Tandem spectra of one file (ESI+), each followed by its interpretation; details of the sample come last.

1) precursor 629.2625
57.0707: 32 = C4H9+, 85.0653: 100 = C5H9O+, 97.0289: 4 = C5H5O2+, 127.0390: 22 = C6H7O3+, 207.0654: 6 = C11H11O4+, 225.0065: 5 = C6H9O7S+, 229.1028: 7 = C18H13+, 229.1230: 6 = C15H17O2+, 239.1791: 12, 247.1174: 42 = C11H19O6+, 267.1746: 9 = C19H23O+, 285.1847: 58 = C19H25O2+, 303.1955: 5 = C19H27O3+, 327.0743: 9 = C11H19O9S+
ID: Ion C30H45O12S+, likely [M+H]+ of C30H44O12S; structure open. Elutes at 5.2 min.

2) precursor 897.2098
97.0287: 13 = C5H5O2+, 115.0392: 10 = C5H7O3+, 153.0183: 100, 283.0603: 9 = C16H11O5+, 299.0766: 29 = C13H15O8+, 379.0806: 57, 393.0976: 9 = C22H17O7+, 397.0919: 57 = C21H17O8+, 407.3316: 9, 411.1085: 11 = C22H19O8+, 435.3250: 10, 549.1033: 8 = C28H21O12+, 567.1143: 18 = C28H23O13+, 599.1401: 34 = C29H27O14+
ID: Best ion formula, uncertain: C42H41O22+. Elutes at 6.0 min.

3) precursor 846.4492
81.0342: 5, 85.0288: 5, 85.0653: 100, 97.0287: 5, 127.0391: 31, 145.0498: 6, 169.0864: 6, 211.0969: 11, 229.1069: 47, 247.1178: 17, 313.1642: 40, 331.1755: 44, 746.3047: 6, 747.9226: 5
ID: By mass alone: 85.0653 C5H9O+, 85.0288 C4H5O2+, 81.0342 C5H5O+. Elutes at 5.9 min.

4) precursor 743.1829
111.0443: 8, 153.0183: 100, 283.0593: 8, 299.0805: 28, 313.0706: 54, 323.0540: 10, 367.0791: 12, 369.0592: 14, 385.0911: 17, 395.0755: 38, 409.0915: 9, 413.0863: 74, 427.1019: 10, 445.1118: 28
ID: Ion C35H35O18+, likely [M+H]+ of C35H34O18; structure open. Elutes at 5.8 min.

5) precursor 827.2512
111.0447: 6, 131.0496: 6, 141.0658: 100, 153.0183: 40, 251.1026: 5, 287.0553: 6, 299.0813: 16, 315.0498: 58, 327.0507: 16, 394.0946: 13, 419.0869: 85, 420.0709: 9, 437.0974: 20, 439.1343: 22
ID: By mass alone: 141.0658 C6H9N2O2+, 111.0447 C6H7O2+. Elutes at 5.9 min.

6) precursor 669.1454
69.0342: 5 = C4H5O+, 83.0497: 5 = C5H7O+, 111.0443: 7 = C6H7O2+, 129.0547: 4 = C6H9O3+, 153.0182: 100, 197.0081: 4, 221.0443: 4 = C11H9O5+, 223.0239: 4 = C10H7O6+, 245.0444: 4 = C13H9O5+, 283.0599: 17 = C16H11O5+, 299.0761: 27 = C13H15O8+, 311.0548: 20 = C17H11O6+, 353.0654: 36 = C19H13O7+, 371.0759: 5 = C19H15O8+
ID: Best ion formula, uncertain: C32H29O16+. Elutes at 5.5 min.

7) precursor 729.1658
69.0341: 5 = C4H5O+, 83.0497: 6 = C5H7O+, 111.0444: 8 = C6H7O2+, 153.0182: 100, 299.0525: 14, 299.0766: 22 = C13H15O8+, 327.0496: 10, 327.0862: 6 = C18H15O6+, 329.0656: 7 = C17H13O7+, 353.0652: 8, 369.0602: 7, 395.0761: 39 = C21H15O8+, 413.0865: 59 = C21H17O9+, 431.0972: 45 = C21H19O10+
ID: Ion C34H33O18+, likely [M+H]+ of C34H32O18; structure open. Class: Flavonoids. Elutes at 5.2 min.

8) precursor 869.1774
111.0443: 5 = C6H7O2+, 153.0182: 100, 299.0759: 25 = C13H15O8+, 309.0390: 29, 313.0709: 20 = C17H13O6+, 323.0547: 32, 325.0701: 9, 351.0494: 43, 355.0810: 5 = C19H15O7+, 365.0659: 11 = C20H13O7+, 369.0612: 17 = C19H13O8+, 383.0757: 43, 401.0864: 100 = C20H17O9+, 553.0965: 20
ID: Best ion formula, uncertain: C40H37O22+. Elutes at 5.3 min.

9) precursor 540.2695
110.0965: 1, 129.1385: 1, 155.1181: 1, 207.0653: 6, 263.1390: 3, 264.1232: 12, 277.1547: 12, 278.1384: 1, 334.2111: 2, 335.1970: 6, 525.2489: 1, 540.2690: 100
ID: Candidate ion formulas, none certain: C29H38N3O7+ (score 0.10, explains 95%). By mass alone: 129.1385 C7H17N2+, 110.0965 C7H12N+. Elutes at 5.8 min.

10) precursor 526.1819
72.0814: 8 = C4H10N+, 115.0869: 18 = C5H11N2O+, 132.1132: 22 = C5H14N3O+, 191.0703: 20 = C11H11O3+, 220.1077: 13, 248.1279: 17, 283.0600: 18, 379.0824: 9 = C21H15O7+, 381.0957: 13 = C16H17N2O9+, 447.1408: 18 = C21H23N2O9+, 472.1503: 28 = C26H22N3O6+, 490.1615: 100 = C26H24N3O7+, 508.1704: 9, 526.1757: 10
ID: Best ion formula, uncertain: C26H28N3O9+. Elutes at 5.2 min.

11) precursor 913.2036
111.0442: 6 = C6H7O2+, 153.0182: 100, 299.0493: 4, 299.0803: 23, 327.0500: 5 = C17H11O7+, 367.0811: 19 = C20H15O7+, 381.0967: 6 = C21H17O7+, 395.0760: 90 = C21H15O8+, 409.0916: 23 = C22H17O8+, 413.0864: 74 = C21H17O9+, 427.1021: 39 = C22H19O9+, 565.0975: 8 = C28H21O13+, 583.1078: 13 = C28H23O14+, 615.1341: 4 = C29H27O15+
ID: Ion C42H41O23+, likely [M+H]+ of C42H40O23; structure open. Elutes at 5.5 min.

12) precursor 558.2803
72.0815: 2, 175.0387: 8 = C10H7O3+, 207.0652: 60 = C11H11O4+, 264.1230: 58 = C14H18NO4+, 278.1383: 5, 281.1494: 3 = C14H21N2O4+, 334.2123: 3 = C18H28N3O3+, 335.1963: 8 = C18H27N2O4+, 352.2229: 52 = C18H30N3O4+, 378.2031: 2, 540.2700: 2, 541.2537: 3, 558.2805: 100 = C29H40N3O8+ (precursor)
ID: Tentatively N(1),N(8)-bis(sinapoyl)-spermidine, COc1cc(C=CC(=O)NCCCCNCCCNC(=O)C=Cc2cc(OC)c(O)c(OC)c2)cc(OC)c1O or a related isomer (C29H39N3O8, [M+H]+). Elutes at 5.8 min.
Ranked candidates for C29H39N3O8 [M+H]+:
- N(1),N(8)-bis(sinapoyl)-spermidine, COc1cc(C=CC(=O)NCCCCNCCCNC(=O)C=Cc2cc(OC)c(O)c(OC)c2)cc(OC)c1O: 0.33
- COc1cc(C=CC(=O)NCCCCN(CCCN)C(=O)C=Cc2cc(OC)c(O)c(OC)c2)cc(OC)c1O: 0.11
- COc1cc(C=CC(=O)NCCCN(CCCCN)C(=O)C=Cc2cc(OC)c(O)c(OC)c2)cc(OC)c1O: 0.09
- not listed: 0.47

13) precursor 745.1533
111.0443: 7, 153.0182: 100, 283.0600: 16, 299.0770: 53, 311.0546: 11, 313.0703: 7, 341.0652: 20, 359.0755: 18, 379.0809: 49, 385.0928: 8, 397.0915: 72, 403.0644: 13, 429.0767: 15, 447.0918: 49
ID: Candidate ion formulas, none certain: C39H30NaO14+ (score 0.13, explains 100%). By mass alone: 111.0443 C6H7O2+. Elutes at 5.2 min.

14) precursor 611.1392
69.0342: 6 = C4H5O+, 83.0497: 7 = C5H7O+, 111.0443: 7 = C6H7O2+, 129.0546: 6 = C6H9O3+, 153.0182: 100, 197.0088: 6 = C8H5O6+, 221.0449: 3, 223.0242: 4, 245.0443: 4 = C13H9O5+, 299.0771: 14 = C13H15O8+, 303.0499: 17 = C15H11O7+, 313.0706: 50 = C17H13O6+, 485.3979: 3
ID: Best ion formula, uncertain: C30H27O14+. Elutes at 6.0 min.

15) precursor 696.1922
83.0496: 7 = C5H7O+, 111.0443: 8 = C6H7O2+, 129.0546: 4 = C6H9O3+, 153.0182: 100, 197.0078: 4 = C8H5O6+, 221.0440: 4, 283.0600: 62 = C16H11O5+, 299.0759: 26 = C13H15O8+, 309.0753: 4, 362.1022: 4, 363.0859: 69, 380.1131: 32 = C21H18NO6+, 381.0961: 9, 398.1231: 39 = C21H20NO7+
ID: Best ion formula, uncertain: C34H34NO15+. Elutes at 4.9 min.

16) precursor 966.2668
153.0182: 62, 299.0766: 12 = C13H15O8+, 380.1127: 15 = C21H18NO6+, 420.1433: 9, 430.1270: 8, 431.1141: 6 = C25H19O7+, 448.1378: 20 = C22H24O10+•, 449.1230: 14 = C25H21O8+, 462.1548: 6 = C26H24NO7+, 466.1495: 68 = C25H24NO8+, 618.1603: 27, 636.1706: 100 = C29H32O16+•, 934.2405: 13 = C45H44NO21+, 966.2662: 6 = C46H48NO22+ (precursor)
ID: Best ion formula, uncertain: C46H48NO22+. Another ion of the same compound would help confirm this. Elutes at 4.8 min.

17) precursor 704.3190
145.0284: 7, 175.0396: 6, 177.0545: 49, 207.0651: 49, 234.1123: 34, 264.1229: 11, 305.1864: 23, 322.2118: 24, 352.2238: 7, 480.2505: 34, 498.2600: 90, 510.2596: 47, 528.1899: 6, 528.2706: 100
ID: Candidate ion formulas, none certain: C39H50N3O5S2+ (score 0.27, explains 94%). Elutes at 5.9 min.

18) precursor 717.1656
83.0496: 3, 111.0445: 5 = C6H7O2+, 153.0183: 59, 299.0492: 25, 299.0804: 9, 327.0498: 44 = C17H11O7+, 369.0604: 100 = C19H13O8+, 401.0861: 8
ID: Best ion formula, uncertain: C33H33O18+. Elutes at 5.0 min.

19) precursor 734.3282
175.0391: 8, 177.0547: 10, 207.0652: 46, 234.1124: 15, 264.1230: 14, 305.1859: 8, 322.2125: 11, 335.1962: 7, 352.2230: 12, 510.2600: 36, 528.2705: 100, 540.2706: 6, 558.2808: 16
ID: Candidate ion formulas, none certain: C39H48N3O11+ (score 0.10, explains 100%). Elutes at 5.9 min.

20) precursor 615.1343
153.0180: 15, 299.0556: 14 = C16H11O6+, 327.0488: 25, 367.0796: 10, 385.0929: 11 = C20H17O8+, 395.0765: 54 = C21H15O8+, 409.0913: 39, 413.0865: 98 = C21H17O9+, 427.1024: 100 = C22H19O9+, 431.0957: 28, 565.0976: 14 = C28H21O13+, 583.1089: 38 = C28H23O14+, 597.1224: 16, 615.1300: 36 = C29H27O15+ (precursor)
ID: Best ion formula, uncertain: C29H27O15+. Elutes at 5.9 min.

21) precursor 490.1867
121.0650: 21 = C8H9O+, 153.0177: 3, 190.1227: 6 = C12H16NO+, 208.1330: 3, 220.1328: 13, 283.0600: 36 = C14H12NaO5+, 297.0757: 84 = C15H14NaO5+, 311.0911: 11 = C16H16NaO5+, 335.0913: 52, 352.1193: 13 = C15H23NNaO5S+, 353.1018: 75, 370.1271: 5 = C18H21NNaO6+, 472.1758: 47, 490.1861: 100 = C23H33NNaO7S+ (precursor)
ID: Best ion formula, uncertain: C23H33NNaO7S+. Another ion of the same compound would help confirm this. Elutes at 5.4 min.

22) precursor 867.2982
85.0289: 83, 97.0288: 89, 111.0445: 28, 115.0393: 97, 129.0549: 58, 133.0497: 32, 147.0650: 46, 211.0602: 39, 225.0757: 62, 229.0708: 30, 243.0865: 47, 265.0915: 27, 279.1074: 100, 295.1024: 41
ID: By mass alone: 129.0549 C6H9O3+, 115.0393 C5H7O3+, 111.0445 C6H7O2+, 97.0288 C5H5O2+, 85.0289 C4H5O2+. Elutes at 6.0 min.

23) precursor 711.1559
69.0342: 3, 83.0495: 4 = C5H7O+, 111.0443: 4 = C6H7O2+, 153.0182: 64, 197.0080: 3, 299.0531: 11, 299.0770: 13 = C13H15O8+, 325.0727: 6 = C18H13O6+, 327.0476: 4, 367.0817: 4, 395.0759: 100 = C21H15O8+, 397.0919: 8 = C21H17O8+, 413.0864: 24 = C21H17O9+
ID: Best ion formula, uncertain: C34H31O17+. Another ion of the same compound would help confirm this. Elutes at 5.2 min.

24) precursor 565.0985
137.0234: 4 = C7H5O3+, 153.0181: 3, 287.0557: 6 = C15H11O6+, 325.0703: 6, 337.0699: 6, 393.0576: 4, 395.0770: 3 = C21H15O8+, 413.0837: 2, 477.0811: 4, 487.0672: 8 = C26H15O10+, 501.0815: 8 = C27H17O10+, 529.0763: 52 = C28H17O11+, 547.0856: 32, 565.0972: 100 = C28H21O13+ (precursor)
ID: Best ion formula, uncertain: C28H21O13+. Elutes at 5.7 min.

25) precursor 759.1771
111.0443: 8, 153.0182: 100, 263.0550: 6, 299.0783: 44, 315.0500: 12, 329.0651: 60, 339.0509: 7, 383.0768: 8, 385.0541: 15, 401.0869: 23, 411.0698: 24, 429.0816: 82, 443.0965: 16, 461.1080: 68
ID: Candidate ion formulas, none certain: C36H39O14S2+ (score 0.21, explains 100%); C33H36NaO19+ (score 0.15, explains 100%). By mass alone: 111.0443 C6H7O2+. Elutes at 5.5 min.

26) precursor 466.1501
221.0810: 2, 405.0961: 2, 430.1284: 15 = C25H20NO6+, 431.1124: 57 = C25H19O7+, 448.1391: 65 = C25H22NO7+, 449.1230: 40 = C25H21O8+, 466.1500: 100 = C25H24NO8+ (precursor)
ID: Best ion formula, uncertain: C25H24NO8+. Elutes at 4.9 min.

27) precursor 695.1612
69.0342: 3, 83.0497: 6 = C5H7O+, 111.0444: 7 = C6H7O2+, 153.0183: 64, 283.0607: 16 = C16H11O5+, 299.0762: 16 = C13H15O8+, 309.0760: 5 = C18H13O5+, 311.0543: 5, 337.0710: 4, 351.0856: 4, 379.0811: 100 = C21H15O7+, 381.0967: 7 = C21H17O7+, 397.0920: 24 = C21H17O8+
ID: Best ion formula, uncertain: C34H31O16+. Another ion of the same compound would help confirm this. Elutes at 5.5 min.

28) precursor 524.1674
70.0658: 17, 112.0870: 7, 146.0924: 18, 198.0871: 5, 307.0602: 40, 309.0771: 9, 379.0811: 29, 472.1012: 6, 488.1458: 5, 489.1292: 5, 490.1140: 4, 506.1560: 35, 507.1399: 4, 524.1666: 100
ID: Candidate ion formulas, none certain: C26H26N3O9+ (score 0.12, explains 88%). By mass alone: 146.0924 C5H12N3O2+, 112.0870 C5H10N3+, 70.0658 C4H8N+. Elutes at 5.0 min.

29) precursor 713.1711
69.0342: 6 = C4H5O+, 83.0497: 6 = C5H7O+, 111.0443: 7 = C6H7O2+, 153.0182: 100, 197.0080: 5 = C8H5O6+, 221.0446: 5 = C11H9O5+, 283.0602: 6 = C16H11O5+, 299.0777: 30 = C13H15O8+, 313.0703: 16, 351.0858: 9, 353.0652: 45, 379.0814: 6 = C21H15O7+, 397.0915: 59 = C21H17O8+, 415.1020: 35 = C21H19O9+
ID: Ion C34H33O17+, likely [M+H]+ of C34H32O17; structure open. Elutes at 5.2 min.

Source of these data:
Sample origin: Mimosa
Acquired on: Orbitrap Fusion
Sample: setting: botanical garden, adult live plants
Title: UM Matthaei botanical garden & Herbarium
